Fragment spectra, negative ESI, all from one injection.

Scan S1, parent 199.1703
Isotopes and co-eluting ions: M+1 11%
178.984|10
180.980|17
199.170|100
Tentative composition C12H23O2-. RT 13.1 min. CE 33.

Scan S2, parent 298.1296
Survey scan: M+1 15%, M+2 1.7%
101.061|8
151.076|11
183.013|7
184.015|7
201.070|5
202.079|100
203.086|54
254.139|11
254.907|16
Precursor loses CO2 to 254.139. Small ions: 151.076 C9H11O2-, 101.061 C5H9O2-. RT 13.1 min. CE 33.

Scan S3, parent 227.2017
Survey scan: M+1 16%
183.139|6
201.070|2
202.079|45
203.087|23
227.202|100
Tentative composition C14H27O2-. RT 13.1 min. CE 33.

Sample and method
Instrument: Thermo Orbitrap Exploris 120
Run type: pooled QC
Sample metadata: material: Colon; chromatography: HILIC; ACQUITY UPLC BEH Amide (150 x 2.1 mm, 1.7 μm)
Project: The colon tissues from TIGARf/f mice,DSS-induced TIGARf/f mice,TIGARf/fVil1-Cre mice and DSS-induced TIGARf/fVil1-Cre mice
Accession: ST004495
